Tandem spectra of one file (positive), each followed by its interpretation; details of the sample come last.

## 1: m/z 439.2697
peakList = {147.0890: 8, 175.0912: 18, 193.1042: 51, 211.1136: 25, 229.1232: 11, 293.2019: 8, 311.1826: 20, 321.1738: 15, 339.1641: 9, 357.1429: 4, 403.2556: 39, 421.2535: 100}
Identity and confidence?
Tentative composition C24H39O7+. Eluted at 291 s.

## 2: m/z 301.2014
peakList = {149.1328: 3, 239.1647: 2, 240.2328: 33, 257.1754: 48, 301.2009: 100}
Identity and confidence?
Tentatively 1,4,7-trioxacyclononadecane-8,19-dione, O=C1CCCCCCCCCCC(=O)OCCOCCO1 (C16H28O5, [M+H]+). Confidence 0.68. Eluted at 308 s.
Chance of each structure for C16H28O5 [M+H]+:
1,4,7-trioxacyclononadecane-8,19-dione, O=C1CCCCCCCCCCC(=O)OCCOCCO1 0.68
something else 0.32

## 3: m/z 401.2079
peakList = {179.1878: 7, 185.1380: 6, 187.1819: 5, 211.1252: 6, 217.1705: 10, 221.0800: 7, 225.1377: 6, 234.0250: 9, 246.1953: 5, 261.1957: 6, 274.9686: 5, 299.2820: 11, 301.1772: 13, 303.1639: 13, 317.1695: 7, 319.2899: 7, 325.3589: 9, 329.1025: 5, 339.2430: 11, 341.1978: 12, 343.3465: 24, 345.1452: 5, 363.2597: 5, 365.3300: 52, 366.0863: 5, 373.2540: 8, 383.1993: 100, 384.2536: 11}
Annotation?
Tentative composition C22H29N2O5+. Eluted at 318 s.

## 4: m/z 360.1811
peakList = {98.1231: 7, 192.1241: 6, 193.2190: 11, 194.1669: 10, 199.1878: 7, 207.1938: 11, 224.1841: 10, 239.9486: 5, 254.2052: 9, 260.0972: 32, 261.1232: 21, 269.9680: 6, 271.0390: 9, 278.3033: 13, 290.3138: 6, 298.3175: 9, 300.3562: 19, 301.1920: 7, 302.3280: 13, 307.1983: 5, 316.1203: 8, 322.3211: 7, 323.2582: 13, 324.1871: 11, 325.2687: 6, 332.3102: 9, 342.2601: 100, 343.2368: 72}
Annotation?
Tentative composition C20H26NO5+. This scan alone may not settle the call. Some main peaks are unassigned, so the spectrum may be mixed. Eluted at 328 s.

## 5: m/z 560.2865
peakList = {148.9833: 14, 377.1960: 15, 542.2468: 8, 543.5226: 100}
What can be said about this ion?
Tentative composition C30H42NO9+. This scan alone may not settle the call. Some main peaks are unassigned, so the spectrum may be mixed. Eluted at 338 s.

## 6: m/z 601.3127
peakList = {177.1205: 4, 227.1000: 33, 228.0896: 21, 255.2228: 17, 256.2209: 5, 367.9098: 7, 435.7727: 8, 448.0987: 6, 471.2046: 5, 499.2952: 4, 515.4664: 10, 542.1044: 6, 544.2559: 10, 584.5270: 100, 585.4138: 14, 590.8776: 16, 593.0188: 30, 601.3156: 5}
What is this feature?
Tentative composition C32H45N2O9+. This ion alone may not settle the call. Some main peaks are unassigned, so the spectrum may be mixed. Eluted at 342 s.

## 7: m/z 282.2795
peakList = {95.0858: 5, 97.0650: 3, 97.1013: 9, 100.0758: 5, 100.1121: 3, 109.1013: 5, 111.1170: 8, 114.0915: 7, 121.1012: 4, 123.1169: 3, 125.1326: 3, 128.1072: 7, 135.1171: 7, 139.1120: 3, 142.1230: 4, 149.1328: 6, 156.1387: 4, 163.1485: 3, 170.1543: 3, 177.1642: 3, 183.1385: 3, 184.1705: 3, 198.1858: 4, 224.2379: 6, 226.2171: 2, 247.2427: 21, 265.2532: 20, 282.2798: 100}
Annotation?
Tentatively the lipid FA 18:1 amide (C18H35NO, [M+H]+). Confidence 0.60. Eluted at 346 s.

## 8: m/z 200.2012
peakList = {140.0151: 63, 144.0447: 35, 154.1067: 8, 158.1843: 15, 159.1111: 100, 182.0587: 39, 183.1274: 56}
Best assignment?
Tentative composition C12H26NO+. Some main peaks are unassigned, so the spectrum may be mixed. Eluted at 353 s.

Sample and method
Species: Homo sapiens
MS platform: LTQ Orbitrap Velos
Study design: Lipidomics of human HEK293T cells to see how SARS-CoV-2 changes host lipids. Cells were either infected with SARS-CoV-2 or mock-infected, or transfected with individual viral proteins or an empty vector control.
Run details: strain: HEK293T-ACE2; treatment: SARS-CoV-2 infection (USA-WA1/2020); material: cells
Study: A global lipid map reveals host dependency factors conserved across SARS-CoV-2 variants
